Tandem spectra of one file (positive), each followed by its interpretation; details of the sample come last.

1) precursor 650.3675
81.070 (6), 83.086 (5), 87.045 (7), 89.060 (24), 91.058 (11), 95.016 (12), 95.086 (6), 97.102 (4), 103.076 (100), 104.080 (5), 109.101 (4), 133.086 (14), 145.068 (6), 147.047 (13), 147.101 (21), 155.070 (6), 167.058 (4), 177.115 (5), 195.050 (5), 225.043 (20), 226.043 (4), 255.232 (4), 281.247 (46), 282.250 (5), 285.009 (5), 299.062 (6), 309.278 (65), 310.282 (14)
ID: By mass alone: 89.060 C4H9O2+, 87.045 C4H7O2+. Eluted at 529 s.

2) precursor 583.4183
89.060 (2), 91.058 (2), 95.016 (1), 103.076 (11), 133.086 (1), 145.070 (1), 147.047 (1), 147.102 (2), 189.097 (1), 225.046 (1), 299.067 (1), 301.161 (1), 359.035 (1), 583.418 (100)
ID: Likely formula C31H60O8 ([M+Na]+, ion C31H60NaO8+). Confidence 0.87. Eluted at 532 s.
Annotated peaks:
  583.418: precursor
  147.102: C7H15O3+
  103.076: C5H11O2+
Candidates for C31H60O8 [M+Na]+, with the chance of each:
  CCCCCCCCC=CCCCCCCCC(=O)OCCOCCOCCOCCOCCOCCOC (in silico): 0.19
  none of these: 0.81

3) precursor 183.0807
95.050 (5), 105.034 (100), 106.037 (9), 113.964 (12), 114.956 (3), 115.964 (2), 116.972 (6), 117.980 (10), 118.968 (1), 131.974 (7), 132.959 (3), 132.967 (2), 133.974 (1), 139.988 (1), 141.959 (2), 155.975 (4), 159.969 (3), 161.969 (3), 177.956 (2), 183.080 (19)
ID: [M+H]+ of C13H10O, probably Benzophenone, O=C(c1ccccc1)c1ccccc1. Likely class: Benzene and substituted derivatives. Confidence 0.78. Eluted at 534 s.
Annotated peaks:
  183.080: precursor
  105.034: C7H5O+ benzoyl
  95.050: C6H7O+ loss of C7H4
Candidates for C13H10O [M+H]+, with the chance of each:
  Benzophenone, O=C(c1ccccc1)c1ccccc1: 0.78
  none of these: 0.22

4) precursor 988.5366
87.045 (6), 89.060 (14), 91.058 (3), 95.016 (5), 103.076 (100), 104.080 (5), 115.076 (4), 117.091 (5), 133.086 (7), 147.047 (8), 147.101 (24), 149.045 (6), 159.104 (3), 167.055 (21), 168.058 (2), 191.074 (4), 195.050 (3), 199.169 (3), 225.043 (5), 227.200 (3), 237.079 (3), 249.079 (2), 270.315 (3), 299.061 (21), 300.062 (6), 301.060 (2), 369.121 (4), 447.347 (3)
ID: By mass alone: 89.060 C4H9O2+, 87.045 C4H7O2+. Eluted at 543 s.

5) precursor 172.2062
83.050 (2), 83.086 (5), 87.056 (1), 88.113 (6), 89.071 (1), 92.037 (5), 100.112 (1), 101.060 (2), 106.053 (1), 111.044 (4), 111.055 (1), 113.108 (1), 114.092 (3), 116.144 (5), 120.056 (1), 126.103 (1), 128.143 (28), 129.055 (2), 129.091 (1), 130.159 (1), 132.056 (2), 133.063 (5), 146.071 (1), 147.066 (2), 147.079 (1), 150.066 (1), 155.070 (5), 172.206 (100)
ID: Likely formula C11H25N ([M+H]+, ion C11H26N+). Likely class: Organonitrogen compounds. Confidence 0.82. Eluted at 547 s.
Annotated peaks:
  172.206: precursor
  130.159: C8H20N+ loss of C3H6
  128.143: C8H18N+ loss of C3H8
  116.144: C7H18N+ loss of C4H8
  88.113: C5H14N+ loss of C6H12
  83.086: C6H11+ loss of C5H15N

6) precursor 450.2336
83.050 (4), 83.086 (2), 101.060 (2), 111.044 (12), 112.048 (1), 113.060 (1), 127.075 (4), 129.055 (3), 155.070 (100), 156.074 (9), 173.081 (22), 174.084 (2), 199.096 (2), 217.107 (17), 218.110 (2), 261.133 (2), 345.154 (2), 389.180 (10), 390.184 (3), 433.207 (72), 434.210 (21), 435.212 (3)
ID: [M+NH4]+ of C20H32O10, probably 1,4,7,14,17,20-hexaoxacyclohexacosane-8,13,21,26-tetrone, O=C1CCCCC(=O)OCCOCCOC(=O)CCCCC(=O)OCCOCCO1. Likely class: Carboxylic acids and derivatives. Confidence 0.74. Eluted at 549 s.
Annotated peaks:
  433.207: C20H33O10+ loss of NH3
  389.180: C18H29O9+ loss of C2H7NO
  217.107: C10H17O5+
  173.081: C8H13O4+
  111.044: C6H7O2+
  83.050: C5H7O+
Candidates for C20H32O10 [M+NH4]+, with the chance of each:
  1,4,7,14,17,20-hexaoxacyclohexacosane-8,13,21,26-tetrone, O=C1CCCCC(=O)OCCOCCOC(=O)CCCCC(=O)OCCOCCO1: 0.74
  none of these: 0.26

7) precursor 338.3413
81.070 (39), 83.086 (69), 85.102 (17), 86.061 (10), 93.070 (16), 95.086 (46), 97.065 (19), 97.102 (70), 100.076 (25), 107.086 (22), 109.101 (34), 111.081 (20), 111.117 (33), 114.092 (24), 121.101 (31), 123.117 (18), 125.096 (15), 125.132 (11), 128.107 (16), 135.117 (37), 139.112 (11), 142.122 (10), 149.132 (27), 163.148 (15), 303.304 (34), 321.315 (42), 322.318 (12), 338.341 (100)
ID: Likely formula C22H43NO ([M+H]+, ion C22H44NO+). Likely class: Fatty Acyls. Confidence 0.98. Eluted at 555 s.
Annotated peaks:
  338.341: precursor
  321.315: C22H41O+ loss of NH3
  303.304: C22H39+ loss of H2O + NH3
  163.148: C12H19+
  149.132: C11H17+
  142.122: C8H16NO+
  139.112: C9H15O+
  135.117: C10H15+
  128.107: C7H14NO+
  125.132: C9H17+
  125.096: C8H13O+
  123.117: C9H15+
  121.101: C9H13+
  114.092: C6H12NO+
  111.117: C8H15+
  111.081: C7H11O+
  109.101: C8H13+
  107.086: C8H11+
  100.076: C5H10NO+
  97.102: C7H13+
  97.065: C6H9O+
  95.086: C7H11+
  93.070: C7H9+
  86.061: C4H8NO+
  85.102: C6H13+
  83.086: C6H11+
  81.070: C6H9+

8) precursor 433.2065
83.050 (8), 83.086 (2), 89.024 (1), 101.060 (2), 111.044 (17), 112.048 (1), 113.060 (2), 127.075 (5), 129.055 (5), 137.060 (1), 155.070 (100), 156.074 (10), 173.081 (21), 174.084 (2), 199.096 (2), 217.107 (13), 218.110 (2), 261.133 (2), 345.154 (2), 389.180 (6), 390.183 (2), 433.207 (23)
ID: Tentatively 1,4,7,14,17,20-hexaoxacyclohexacosane-8,13,21,26-tetrone, O=C1CCCCC(=O)OCCOCCOC(=O)CCCCC(=O)OCCOCCO1 (C20H32O10, [M+H]+). Likely class: Carboxylic acids and derivatives. Confidence 0.67. Eluted at 555 s.
Annotated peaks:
  433.207: precursor
  389.180: C18H29O9+ loss of C2H4O
  217.107: C10H17O5+
  173.081: C8H13O4+
  129.055: C6H9O3+
  127.075: C7H11O2+
  111.044: C6H7O2+
  83.050: C5H7O+
Candidates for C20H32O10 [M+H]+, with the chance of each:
  1,4,7,14,17,20-hexaoxacyclohexacosane-8,13,21,26-tetrone, O=C1CCCCC(=O)OCCOCCOC(=O)CCCCC(=O)OCCOCCO1: 0.67
  none of these: 0.33

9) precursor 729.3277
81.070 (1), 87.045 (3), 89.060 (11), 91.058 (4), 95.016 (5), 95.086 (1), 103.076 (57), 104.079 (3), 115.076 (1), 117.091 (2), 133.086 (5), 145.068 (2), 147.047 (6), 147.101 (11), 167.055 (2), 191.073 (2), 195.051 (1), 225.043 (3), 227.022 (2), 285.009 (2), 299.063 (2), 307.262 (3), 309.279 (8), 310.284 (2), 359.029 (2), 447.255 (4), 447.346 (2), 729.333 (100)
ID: By mass alone: 89.060 C4H9O2+. Eluted at 559 s.

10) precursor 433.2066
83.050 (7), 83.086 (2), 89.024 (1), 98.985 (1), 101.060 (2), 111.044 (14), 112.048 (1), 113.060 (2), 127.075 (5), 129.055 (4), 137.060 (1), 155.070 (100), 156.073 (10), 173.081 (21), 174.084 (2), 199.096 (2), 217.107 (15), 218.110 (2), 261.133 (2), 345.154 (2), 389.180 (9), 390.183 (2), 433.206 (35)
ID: Tentatively 1,4,7,14,17,20-hexaoxacyclohexacosane-8,13,21,26-tetrone, O=C1CCCCC(=O)OCCOCCOC(=O)CCCCC(=O)OCCOCCO1 (C20H32O10, [M+H]+). Likely class: Carboxylic acids and derivatives. Confidence 0.67. Eluted at 591 s.
Annotated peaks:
  433.206: precursor
  389.180: C18H29O9+ loss of C2H4O
  217.107: C10H17O5+
  173.081: C8H13O4+
  129.055: C6H9O3+
  127.075: C7H11O2+
  111.044: C6H7O2+
  83.050: C5H7O+
Candidates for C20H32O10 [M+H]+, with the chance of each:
  1,4,7,14,17,20-hexaoxacyclohexacosane-8,13,21,26-tetrone, O=C1CCCCC(=O)OCCOCCOC(=O)CCCCC(=O)OCCOCCO1: 0.67
  none of these: 0.33

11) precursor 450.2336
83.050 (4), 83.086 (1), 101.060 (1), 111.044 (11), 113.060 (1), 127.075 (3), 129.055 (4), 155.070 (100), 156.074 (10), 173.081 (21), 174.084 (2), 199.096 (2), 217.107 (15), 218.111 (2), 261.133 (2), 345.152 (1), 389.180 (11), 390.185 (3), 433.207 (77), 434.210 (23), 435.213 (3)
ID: [M+NH4]+ of C20H32O10, probably 1,4,7,14,17,20-hexaoxacyclohexacosane-8,13,21,26-tetrone, O=C1CCCCC(=O)OCCOCCOC(=O)CCCCC(=O)OCCOCCO1. Likely class: Carboxylic acids and derivatives. Confidence 0.74. Eluted at 597 s.
Annotated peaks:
  433.207: C20H33O10+ loss of NH3
  389.180: C18H29O9+ loss of C2H7NO
  217.107: C10H17O5+
  173.081: C8H13O4+
  111.044: C6H7O2+
  83.050: C5H7O+
Candidates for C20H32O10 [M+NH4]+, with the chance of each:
  1,4,7,14,17,20-hexaoxacyclohexacosane-8,13,21,26-tetrone, O=C1CCCCC(=O)OCCOCCOC(=O)CCCCC(=O)OCCOCCO1: 0.74
  none of these: 0.26

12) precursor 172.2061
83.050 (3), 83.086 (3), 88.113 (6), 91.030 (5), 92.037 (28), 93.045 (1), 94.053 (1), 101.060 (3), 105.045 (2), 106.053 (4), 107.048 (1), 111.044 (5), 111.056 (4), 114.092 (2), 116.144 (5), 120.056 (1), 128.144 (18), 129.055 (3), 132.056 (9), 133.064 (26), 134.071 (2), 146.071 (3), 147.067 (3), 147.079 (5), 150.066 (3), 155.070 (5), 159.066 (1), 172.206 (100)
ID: Tentative composition C11H26N+. The call may need more than this one scan. Eluted at 599 s.

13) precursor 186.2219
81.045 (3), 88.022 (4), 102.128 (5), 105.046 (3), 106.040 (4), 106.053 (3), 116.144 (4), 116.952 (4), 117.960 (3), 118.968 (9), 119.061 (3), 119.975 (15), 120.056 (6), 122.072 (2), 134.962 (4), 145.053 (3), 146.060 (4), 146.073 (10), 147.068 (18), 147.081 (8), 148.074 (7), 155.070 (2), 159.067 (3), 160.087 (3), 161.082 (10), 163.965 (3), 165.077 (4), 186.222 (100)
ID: Tentative composition C12H28N+. Possibly formed in the source. Eluted at 606 s.

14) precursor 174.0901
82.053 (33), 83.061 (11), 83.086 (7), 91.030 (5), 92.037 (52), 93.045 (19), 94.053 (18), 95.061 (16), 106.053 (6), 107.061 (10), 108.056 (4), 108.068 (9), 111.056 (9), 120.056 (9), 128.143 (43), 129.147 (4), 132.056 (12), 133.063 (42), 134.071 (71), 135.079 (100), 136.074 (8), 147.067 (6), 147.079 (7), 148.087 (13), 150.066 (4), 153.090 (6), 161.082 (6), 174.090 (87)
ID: By mass alone: 83.086 C6H11+. Eluted at 610 s.

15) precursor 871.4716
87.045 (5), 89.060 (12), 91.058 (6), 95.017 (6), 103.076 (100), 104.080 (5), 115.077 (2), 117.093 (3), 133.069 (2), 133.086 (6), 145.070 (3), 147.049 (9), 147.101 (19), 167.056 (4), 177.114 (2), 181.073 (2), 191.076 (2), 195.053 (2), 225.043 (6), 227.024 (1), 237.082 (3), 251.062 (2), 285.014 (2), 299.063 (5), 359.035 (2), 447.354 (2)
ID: By mass alone: 89.060 C4H9O2+, 87.045 C4H7O2+. Eluted at 616 s.

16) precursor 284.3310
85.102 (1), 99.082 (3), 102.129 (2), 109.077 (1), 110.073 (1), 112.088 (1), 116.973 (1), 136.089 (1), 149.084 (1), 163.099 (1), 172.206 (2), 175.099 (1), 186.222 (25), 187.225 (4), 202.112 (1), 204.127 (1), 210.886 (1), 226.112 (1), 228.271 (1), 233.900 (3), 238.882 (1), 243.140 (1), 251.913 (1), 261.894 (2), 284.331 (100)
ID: Tentative composition C19H42N+. A better scan would help confirm this. Confidence 0.81. Eluted at 617 s.
Annotated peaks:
  284.331: precursor
  186.222: C12H28N+ loss of C7H14
  172.206: C11H26N+
  102.129: C6H16N+

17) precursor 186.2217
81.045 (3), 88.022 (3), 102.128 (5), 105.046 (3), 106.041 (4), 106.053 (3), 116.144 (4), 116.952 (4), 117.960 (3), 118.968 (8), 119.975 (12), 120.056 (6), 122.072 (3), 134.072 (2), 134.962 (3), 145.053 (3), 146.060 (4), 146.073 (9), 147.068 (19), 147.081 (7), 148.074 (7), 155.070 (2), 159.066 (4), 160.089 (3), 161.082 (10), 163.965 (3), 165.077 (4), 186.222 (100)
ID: Tentative composition C12H28N+. Possibly formed in the source. Eluted at 626 s.

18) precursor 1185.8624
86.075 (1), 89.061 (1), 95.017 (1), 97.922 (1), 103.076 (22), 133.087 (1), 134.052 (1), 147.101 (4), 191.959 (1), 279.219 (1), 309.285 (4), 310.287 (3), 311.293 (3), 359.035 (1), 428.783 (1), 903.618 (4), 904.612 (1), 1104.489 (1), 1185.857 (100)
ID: Tentative composition C64H122NaO17+. Confidence 0.62. Eluted at 632 s.
Annotated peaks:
  1185.857: precursor
  903.618: C45H91O17+
  311.293: C20H39O2+
  147.101: C7H15O3+
  103.076: C5H11O2+

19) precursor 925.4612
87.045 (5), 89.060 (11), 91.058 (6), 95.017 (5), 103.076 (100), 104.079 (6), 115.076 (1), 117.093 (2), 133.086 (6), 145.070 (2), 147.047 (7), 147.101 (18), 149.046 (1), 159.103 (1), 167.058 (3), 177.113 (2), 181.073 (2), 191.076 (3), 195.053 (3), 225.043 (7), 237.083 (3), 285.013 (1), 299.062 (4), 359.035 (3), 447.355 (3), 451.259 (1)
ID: By mass alone: 89.060 C4H9O2+, 87.045 C4H7O2+. Eluted at 635 s.

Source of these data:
Organism: Homo sapiens
Instrument: Q Exactive
Study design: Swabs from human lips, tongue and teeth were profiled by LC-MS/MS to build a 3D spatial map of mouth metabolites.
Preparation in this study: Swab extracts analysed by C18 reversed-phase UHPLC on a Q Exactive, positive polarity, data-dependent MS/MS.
Method: C18 RP-UHPLC, Q Exactive, positive mode
Material: mouth swab
Dataset: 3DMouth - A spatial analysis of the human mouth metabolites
